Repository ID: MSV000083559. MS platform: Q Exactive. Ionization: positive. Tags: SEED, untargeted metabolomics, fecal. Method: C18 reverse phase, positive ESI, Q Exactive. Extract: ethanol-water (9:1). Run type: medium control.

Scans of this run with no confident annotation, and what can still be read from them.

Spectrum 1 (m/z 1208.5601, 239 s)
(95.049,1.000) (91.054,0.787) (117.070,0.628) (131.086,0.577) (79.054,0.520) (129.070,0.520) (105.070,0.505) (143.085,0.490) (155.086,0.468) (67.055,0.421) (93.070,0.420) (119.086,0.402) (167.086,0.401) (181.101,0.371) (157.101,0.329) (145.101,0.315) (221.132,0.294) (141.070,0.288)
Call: Fragments with one fitting formula: 157.101 C12H13+, 155.086 C12H11+, 145.101 C11H13+, 143.085 C11H11+, 141.070 C11H9+, 131.086 C10H11+, 129.070 C10H9+, 119.086 C9H11+, 117.070 C9H9+, 105.070 C8H9+, 93.070 C7H9+, 91.054 C7H7+, 79.054 C6H7+, 67.055 C5H7+. Possible markers: 91.054 (benzyl or tropylium). Formula: undetermined. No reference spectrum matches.

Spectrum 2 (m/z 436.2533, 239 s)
(197.117,1.000)(C11H17O3+) (151.039,0.981)(C8H7O3+) (141.055,0.891)(C7H9O3+) (169.050,0.859)(C8H9O4+) (229.071,0.567)(C10H13O6+) (211.060,0.392)(C10H11O5+) (285.133,0.365) (225.113,0.361)(C12H17O4+) (123.044,0.355)(C7H7O2+) (159.065,0.318)(C7H11O4+) (79.054,0.315)(C6H7+) (201.076,0.252)(C9H13O5+) (187.060,0.242)(C8H11O5+) (81.034,0.229)(C5H5O+) (243.123,0.211)(C12H19O5+ (loss of C8H19NO4)) (341.196,0.195)(C18H29O6+ (loss of C2H9NO3)) (303.143,0.190)(C14H23O7+ (loss of C6H15NO2)) (359.206,0.180)(C18H31O7+ (loss of C2H7NO2))
Call: Tentative composition C20H38NO9+. May be an in-source fragment. Estimated probability 0.56.

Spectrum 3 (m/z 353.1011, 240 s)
(233.078,1.000)(C8H18KO5+ (loss of C7H4O2)) (89.060,0.317)(C4H9O2+) (85.101,0.223)(C6H13+) (195.123,0.205)(C8H19O5+ (loss of C7H3KO2)) (71.086,0.203)(C5H11+) (335.279,0.163) (133.086,0.163)(C6H13O3+) (57.070,0.148)(C4H9+) (234.082,0.131) (353.100,0.096)(C15H22KO7+ (precursor)) (140.995,0.076)(C4H6KO3+) (197.057,0.044)(C8H14KO3+ (loss of C7H8O4)) (336.283,0.043) (177.112,0.039) (83.086,0.030) (196.126,0.023) (151.097,0.022) (81.070,0.021)
Call: Tentative composition C15H22KO7+. Estimated probability 0.65.
Possible structures for C15H22O7 [M+K]+ (probability): O=C(OCCOCCOCCOCCO)c1ccccc1O (in silico) (15%); not listed (85%)

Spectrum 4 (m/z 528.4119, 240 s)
(89.060,1.000)(C4H9O2+) (133.086,0.644)(C6H13O3+) (85.101,0.434)(C6H13+) (71.086,0.395)(C5H11+) (57.070,0.316)(C4H9+) (177.112,0.180)(C8H17O4+) (83.086,0.103)(C6H11+) (511.385,0.069)(C26H55O9+ (loss of NH3)) (117.091,0.062)(C6H13O2+) (73.065,0.055)(C4H9O+) (141.164,0.052)(C10H21+) (87.044,0.051)(C4H7O2+) (371.227,0.050)(C16H35O9+ (loss of C10H23N)) (99.117,0.047)(C7H15+) (447.348,0.047) (134.089,0.045) (273.242,0.040)(C16H33O3+) (229.216,0.039)
Call: [M+NH4]+ of C26H54O9; probably CCCCCCCCCCOCCOCCOCCOCCOCCOCCOCCOCCO or a near isomer. Likely class: Organooxygen compounds. Estimated probability 0.70.
Possible structures for C26H54O9 [M+NH4]+ (probability): CCCCCCCCCCOCCOCCOCCOCCOCCOCCOCCOCCO (70%); not listed (30%)

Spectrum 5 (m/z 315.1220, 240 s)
(149.060,1.000)(C9H9O2+ (*CCOC(=O)c1ccccc1)) (105.034,0.168)(C7H5O+ benzoyl) (150.063,0.102)
Call: [M+H]+ of C18H18O5, probably Diethylene glycol dibenzoate, O=C(OCCOCCOC(=O)c1ccccc1)c1ccccc1. Estimated probability 0.84.
Possible structures for C18H18O5 [M+H]+ (probability): Diethylene glycol dibenzoate, O=C(OCCOCCOC(=O)c1ccccc1)c1ccccc1 (84%); not listed (16%)

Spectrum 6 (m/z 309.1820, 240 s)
(151.097,1.000) (140.995,0.966)(C2H6O5P+ (loss of C12H24)) (89.060,0.952)(C4H9O2+) (71.086,0.741)(C5H11+) (85.101,0.711)(C6H13+) (57.070,0.539)(C4H9+) (291.253,0.300) (133.086,0.280) (197.057,0.274)(C6H14O5P+ (loss of C8H16)) (122.984,0.175)(C2H4O4P+ (loss of C12H26O)) (152.100,0.093) (292.256,0.083) (192.138,0.066) (86.105,0.062) (107.070,0.062) (99.117,0.060)(C7H15+) (90.063,0.057) (72.089,0.046)
Call: Ion C14H30O5P+, likely [M+H]+ of C14H29O5P; structure open. This scan alone may not settle the call. Estimated probability 0.86.

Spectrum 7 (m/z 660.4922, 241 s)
(89.060,1.000)(C4H9O2+) (133.086,0.568)(C6H13O3+) (101.060,0.439)(C5H9O2+) (85.101,0.375)(C6H13+) (71.086,0.310)(C5H11+) (57.070,0.303)(C4H9+) (177.112,0.166)(C8H17O4+) (87.044,0.148)(C4H7O2+) (117.091,0.102)(C6H13O2+) (73.065,0.093)(C4H9O+) (83.086,0.089)(C6H11+) (102.063,0.080) (447.347,0.063) (99.117,0.046)(C7H15+) (141.164,0.044)(C10H21+) (221.139,0.039) (59.050,0.039) (131.070,0.039)
Call: [M+NH4]+ of C32H66O12; a weak lead is CCCCCCCCCCOCCOCCOCCOCCOCCOCCOCCOCCOCCOCCOCCO or something close to it. Estimated probability 0.59.
Possible structures for C32H66O12 [M+NH4]+ (probability): CCCCCCCCCCOCCOCCOCCOCCOCCOCCOCCOCCOCCOCCOCCO (59%); not listed (41%)

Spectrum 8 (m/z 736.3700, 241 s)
(243.138,1.000)(C16H19O2+) (197.133,0.483)(C15H17+) (303.158,0.338)(C18H23O4+) (157.101,0.280)(C12H13+) (145.101,0.245)(C11H13+) (184.073,0.226)(C9H12O4+•) (143.086,0.224)(C11H11+) (131.086,0.221)(C10H11+) (225.128,0.178)(C16H17O+) (171.117,0.176)(C13H15+) (169.101,0.167)(C13H13+) (89.060,0.163)(C4H9O2+) (215.108,0.146)(C14H15O2+) (244.142,0.146) (261.148,0.137)(C16H21O3+) (401.207,0.135) (199.148,0.135)(C15H19+) (363.180,0.121)(C20H27O6+)
Call: Ion C34H58NO16+, likely [M+NH4]+ of C34H54O16; structure open. Estimated probability 0.77.

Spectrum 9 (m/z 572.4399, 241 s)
(89.060,1.000)(C4H9O2+) (133.086,0.598)(C6H13O3+) (85.101,0.385)(C6H13+) (71.086,0.326)(C5H11+) (57.070,0.318)(C4H9+) (177.112,0.198)(C8H17O4+) (87.044,0.099)(C4H7O2+) (83.086,0.090)(C6H11+) (73.065,0.076)(C4H9O+) (117.091,0.073)(C6H13O2+) (59.050,0.064)(C3H7O+) (447.347,0.054) (141.164,0.054)(C10H21+) (99.117,0.047)(C7H15+) (229.216,0.045)(C14H29O2+) (90.063,0.039) (273.242,0.036) (221.139,0.036)
Call: [M+NH4]+ of C28H58O10; a weak lead is CCCCCCCCCCOCCOCCOCCOCCOCCOCCOCCOCCOCCO or something close to it. Likely class: Organooxygen compounds. Estimated probability 0.53.
Possible structures for C28H58O10 [M+NH4]+ (probability): CCCCCCCCCCOCCOCCOCCOCCOCCOCCOCCOCCOCCO (53%); CC(C)CCCCCCCOCCOCCOCCOCCOCCOCCOCCOCCOCCO (4%); not listed (43%)

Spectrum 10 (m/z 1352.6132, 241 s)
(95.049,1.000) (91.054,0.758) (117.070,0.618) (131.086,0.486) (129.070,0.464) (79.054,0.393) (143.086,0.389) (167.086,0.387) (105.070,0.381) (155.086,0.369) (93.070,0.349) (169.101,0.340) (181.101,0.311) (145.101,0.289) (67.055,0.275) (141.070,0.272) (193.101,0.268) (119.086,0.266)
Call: Fragments with one fitting formula: 169.101 C13H13+, 155.086 C12H11+, 145.101 C11H13+, 143.086 C11H11+, 141.070 C11H9+, 131.086 C10H11+, 129.070 C10H9+, 119.086 C9H11+, 117.070 C9H9+, 105.070 C8H9+, 93.070 C7H9+, 91.054 C7H7+, 79.054 C6H7+, 67.055 C5H7+. Possible markers: 91.054 (benzyl or tropylium). Formula: undetermined. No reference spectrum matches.

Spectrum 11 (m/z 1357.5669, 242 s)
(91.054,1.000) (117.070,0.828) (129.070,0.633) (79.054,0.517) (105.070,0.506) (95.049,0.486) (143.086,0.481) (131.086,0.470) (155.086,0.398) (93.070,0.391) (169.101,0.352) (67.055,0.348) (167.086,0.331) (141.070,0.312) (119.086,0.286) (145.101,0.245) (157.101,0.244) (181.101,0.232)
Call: Fragments with one fitting formula: 169.101 C13H13+, 157.101 C12H13+, 155.086 C12H11+, 145.101 C11H13+, 143.086 C11H11+, 141.070 C11H9+, 131.086 C10H11+, 129.070 C10H9+, 119.086 C9H11+, 117.070 C9H9+, 105.070 C8H9+, 93.070 C7H9+, 91.054 C7H7+, 79.054 C6H7+, 67.055 C5H7+. Possible markers: 91.054 (benzyl or tropylium). Formula: undetermined. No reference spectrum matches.

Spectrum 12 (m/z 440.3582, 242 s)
(89.060,1.000)(C4H9O2+) (133.086,0.600)(C6H13O3+) (85.101,0.446)(C6H13+) (71.086,0.375)(C5H11+) (57.070,0.291)(C4H9+) (423.332,0.210)(C22H47O7+ (loss of NH3)) (177.112,0.175)(C8H17O4+) (283.175,0.158)(C12H27O7+ (loss of C10H23N)) (83.086,0.079)(C6H11+) (229.216,0.055)(C14H29O2+) (424.335,0.055) (99.117,0.050)(C7H15+) (141.164,0.050)(C10H21+) (73.065,0.047)(C4H9O+) (180.990,0.043) (134.089,0.040) (90.063,0.038) (273.242,0.030)
Call: [M+NH4]+ of C22H46O7; a weak lead is CCCCCCCCCCOCCOCCOCCOCCOCCOCCO or something close to it. Likely class: Organooxygen compounds. Estimated probability 0.64.
Possible structures for C22H46O7 [M+NH4]+ (probability): CCCCCCCCCCOCCOCCOCCOCCOCCOCCO (64%); CC(C)CCCCCCCOCCOCCOCCOCCOCCOCCO (6%); not listed (30%)

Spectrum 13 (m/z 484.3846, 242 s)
(89.060,1.000)(C4H9O2+) (133.086,0.629)(C6H13O3+) (85.101,0.442)(C6H13+) (71.086,0.392)(C5H11+) (57.070,0.296)(C4H9+) (177.112,0.170)(C8H17O4+) (467.358,0.135)(C24H51O8+ (loss of NH3)) (327.201,0.096)(C14H31O8+ (loss of C10H23N)) (83.086,0.090)(C6H11+) (141.164,0.055)(C10H21+) (117.091,0.053)(C6H13O2+) (229.216,0.052)(C14H29O2+) (73.065,0.051)(C4H9O+) (99.117,0.049)(C7H15+) (273.242,0.046) (90.063,0.045) (468.361,0.043) (134.089,0.038)
Call: [M+NH4]+ of C24H50O8; a weak lead is CCCCCCCCCCOCCOCCOCCOCCOCCOCCOCCO or something close to it. Estimated probability 0.68.
Possible structures for C24H50O8 [M+NH4]+ (probability): CCCCCCCCCCOCCOCCOCCOCCOCCOCCOCCO (68%); not listed (32%)

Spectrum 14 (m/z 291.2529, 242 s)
(89.060,1.000) (71.086,0.594)(C5H11+) (85.101,0.582)(C6H13+) (57.070,0.553)(C4H9+) (151.097,0.453)(C6H15O4+ (loss of C10H20)) (133.086,0.201) (107.070,0.061)(C4H11O3+ (loss of C12H24O)) (83.086,0.044)(C6H11+) (90.063,0.044) (99.117,0.035) (86.105,0.034) (152.100,0.034) (72.089,0.031) (69.070,0.026) (58.074,0.025)
Call: [M+H]+ of C16H34O4; a weak lead is 2-[2-(2-decoxyethoxy)ethoxy]ethanol, CCCCCCCCCCOCCOCCOCCO or something close to it. Estimated probability 0.54.
Possible structures for C16H34O4 [M+H]+ (probability): 2-[2-(2-decoxyethoxy)ethoxy]ethanol, CCCCCCCCCCOCCOCCOCCO (54%); 2-[2-(2-decan-2-yloxyethoxy)ethoxy]ethanol, CCCCCCCCC(C)OCCOCCOCCO (4%); not listed (42%)

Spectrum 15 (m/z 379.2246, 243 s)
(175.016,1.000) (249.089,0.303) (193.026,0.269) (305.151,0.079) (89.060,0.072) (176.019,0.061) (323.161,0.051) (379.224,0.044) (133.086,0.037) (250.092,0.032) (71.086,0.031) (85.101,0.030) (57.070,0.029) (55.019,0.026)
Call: Candidate ion formulas, none certain: C18H36O6P+ (83% of fragment height); C23H32NaO3+ (83% of fragment height). The first would be C18H35O6P as [M+H]+. If C18H36O6P+: fragment formulas: 323.161 C14H28O6P+, 305.151 C14H26O5P+, 249.089 C10H18O5P+, 193.026 C6H10O5P+, 175.016 C6H8O4P+, 89.060 C4H9O2+. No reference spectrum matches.

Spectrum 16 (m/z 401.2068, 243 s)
(401.206,1.000)(C22H29N2O5+ (precursor)) (163.075,0.304)(C10H11O2+) (147.044,0.183)(C9H7O2+) (345.144,0.166)(C18H21N2O5+ (loss of C4H8)) (105.034,0.113)(C7H5O+) (205.086,0.091)(C12H13O3+ (loss of C10H16N2O2)) (175.075,0.073)(C11H11O2+) (281.247,0.059) (149.060,0.052)(C9H9O2+) (271.070,0.051)(C14H11N2O4+ (loss of C8H18O)) (83.049,0.033)(C5H7O+) (289.081,0.031)(C14H13N2O5+ (loss of C8H16)) (59.050,0.028)(C3H7O+) (346.149,0.023) (282.251,0.015) (95.085,0.014)(C7H11+) (93.070,0.014)(C7H9+) (81.070,0.014)(C6H9+)
Call: Tentative composition C22H29N2O5+. Another ion of the same compound would help confirm this. Estimated probability 0.68.

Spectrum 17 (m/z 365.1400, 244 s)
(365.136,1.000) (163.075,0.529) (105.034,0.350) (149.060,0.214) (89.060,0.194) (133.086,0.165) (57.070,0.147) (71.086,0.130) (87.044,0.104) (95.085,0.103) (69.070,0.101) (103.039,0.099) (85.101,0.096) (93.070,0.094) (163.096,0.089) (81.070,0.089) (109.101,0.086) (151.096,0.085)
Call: Fragments with one fitting formula: 109.101 C8H13+, 103.039 C4H7O3+, 95.085 C7H11+, 93.070 C7H9+, 89.060 C4H9O2+, 87.044 C4H7O2+, 85.101 C6H13+, 81.070 C6H9+, 71.086 C5H11+, 69.070 C5H9+, 57.070 C4H9+. Possible markers: 89.060 (polyethylene glycol unit). Candidate ion formulas, none certain: C22H21O5+ (100% of fragment height). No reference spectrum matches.

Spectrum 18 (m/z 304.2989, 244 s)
(304.299,1.000)(C21H38N+ (precursor)) (91.054,0.472)(C7H7+) (212.237,0.248)(C14H30N+ (loss of C7H8)) (58.066,0.173)(C3H8N+) (92.058,0.035) (213.240,0.032) (95.086,0.025)(C7H11+) (81.070,0.021)(C6H9+) (121.101,0.020)(C9H13+ (loss of C12H25N)) (109.102,0.020)(C8H13+ (loss of C13H25N)) (69.070,0.020)(C5H9+) (93.070,0.019)(C7H9+) (149.133,0.018) (107.085,0.017) (57.070,0.016) (135.117,0.016) (113.060,0.016) (133.101,0.015)
Call: [M]+ of C21H38N; a weak lead is Benzododecinium, CCCCCCCCCCCC[N+](C)(C)Cc1ccccc1 or something close to it. Estimated probability 0.52.
Possible structures for C21H38N [M]+ (probability): Benzododecinium, CCCCCCCCCCCC[N+](C)(C)Cc1ccccc1 (52%); not listed (48%)

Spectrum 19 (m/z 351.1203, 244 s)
(351.121,1.000)(C19H20NaO5+ (precursor)) (89.060,0.204) (335.279,0.123) (195.123,0.116) (133.086,0.090) (85.101,0.090)(C6H13+) (71.086,0.070)(C5H11+) (57.070,0.061)(C4H9+) (113.060,0.032)(C6H9O2+) (89.023,0.027)(C3H5O3+) (59.050,0.027)(C3H7O+) (177.112,0.022) (149.060,0.016)(C9H9O2+) (151.097,0.016) (107.070,0.014)(C4H11O3+) (83.086,0.011)(C6H11+) (105.033,0.007) (99.117,0.007)
Call: Tentatively 2-(2-benzoyloxyethoxy)ethyl 4-methylbenzoate, Cc1ccc(C(=O)OCCOCCOC(=O)c2ccccc2)cc1 (C19H20O5, [M+Na]+). Another ion of the same compound would help confirm this. Estimated probability 0.56.

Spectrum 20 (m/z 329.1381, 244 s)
(163.075,1.000)(C10H11O2+ (loss of C9H10O3)) (149.060,0.739)(C9H9O2+ (loss of C10H12O3)) (119.049,0.380)(C8H7O+) (105.034,0.110)(C7H5O+) (164.079,0.108) (150.063,0.074) (120.053,0.032)
Call: Tentatively 2-(2-benzoyloxyethoxy)ethyl 4-methylbenzoate, Cc1ccc(C(=O)OCCOCCOC(=O)c2ccccc2)cc1 (C19H20O5, [M+H]+). Estimated probability 0.62.
Possible structures for C19H20O5 [M+H]+ (probability): 2-(2-benzoyloxyethoxy)ethyl 4-methylbenzoate, Cc1ccc(C(=O)OCCOCCOC(=O)c2ccccc2)cc1 (62%); not listed (38%)

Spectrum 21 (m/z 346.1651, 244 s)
(163.075,1.000)(C10H11O2+ (loss of C9H13NO3)) (149.060,0.745)(C9H9O2+ (loss of C10H15NO3)) (119.049,0.259)(C8H7O+) (164.079,0.112) (150.063,0.073) (105.033,0.054)(C7H5O+) (120.052,0.022)
Call: [M+NH4]+ of C19H20O5; a weak lead is 2-(2-benzoyloxyethoxy)ethyl 4-methylbenzoate, Cc1ccc(C(=O)OCCOCCOC(=O)c2ccccc2)cc1 or something close to it. Likely class: Benzene and substituted derivatives. Estimated probability 0.51.
Possible structures for C19H20O5 [M+NH4]+ (probability): 2-(2-benzoyloxyethoxy)ethyl 4-methylbenzoate, Cc1ccc(C(=O)OCCOCCOC(=O)c2ccccc2)cc1 (39%); Cc1cccc(C(=O)OCCOCCOC(=O)c2ccccc2)c1 (in silico) (4%); not listed (57%)

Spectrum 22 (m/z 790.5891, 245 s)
(59.050,1.000)(C3H7O+) (117.091,0.355)(C6H13O2+) (175.133,0.127)(C9H19O3+) (57.034,0.078)(C3H5O+) (115.075,0.054)(C6H11O2+) (233.175,0.041)(C12H25O4+) (447.347,0.032) (60.053,0.024) (99.080,0.022)
Call: [M+NH4]+ of C39H80O14, probably CC(O)COC(C)COC(C)COC(C)COC(C)COC(C)COC(C)COC(C)COC(C)COC(C)COC(C)COC(C)COC(C)CO. Likely class: Organooxygen compounds. Estimated probability 0.77.
Possible structures for C39H80O14 [M+NH4]+ (probability): CC(O)COC(C)COC(C)COC(C)COC(C)COC(C)COC(C)COC(C)COC(C)COC(C)COC(C)COC(C)COC(C)CO (77%); not listed (23%)

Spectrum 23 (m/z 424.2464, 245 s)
(265.252,1.000)(C18H33O+ (loss of C6H2NNaO3)) (101.071,0.322) (266.256,0.212) (93.070,0.136)(C7H9+) (57.070,0.131)(C4H9+) (71.086,0.125)(C5H11+) (89.060,0.124) (95.086,0.123)(C7H11+) (81.070,0.121)(C6H9+) (282.279,0.116) (326.269,0.114) (264.268,0.110) (83.049,0.104)(C5H7O+) (121.101,0.093)(C9H13+) (59.061,0.093) (83.086,0.090)(C6H11+) (67.055,0.089)(C5H7+) (109.101,0.086)(C8H13+)
Call: Tentative composition C24H35NNaO4+. Another ion of the same compound would help confirm this. Estimated probability 0.50.

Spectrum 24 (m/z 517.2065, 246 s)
(149.060,1.000)(C9H9O2+) (105.034,0.161)(C7H5O+) (193.086,0.122)(C11H13O3+) (150.063,0.089) (113.060,0.045)(C6H9O2+)
Call: Tentative composition C27H33O10+. Estimated probability 0.90.

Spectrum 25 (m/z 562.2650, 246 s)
(149.060,1.000)(C9H9O2+) (89.060,0.501)(C4H9O2+) (133.086,0.261)(C6H13O3+) (193.086,0.225)(C11H13O3+) (492.404,0.177) (57.070,0.176)(C4H9+) (87.044,0.153)(C4H7O2+) (105.034,0.112)(C7H5O+) (121.065,0.093)(C8H9O+) (73.029,0.087)(C3H5O2+) (150.063,0.086) (71.086,0.078)(C5H11+) (493.409,0.078) (177.112,0.077)(C8H17O4+) (69.070,0.069)(C5H9+) (307.116,0.066)(C16H19O6+) (165.091,0.055)(C10H13O2+) (80.055,0.046)
Call: Tentative composition C29H40NO10+. Estimated probability 0.57.
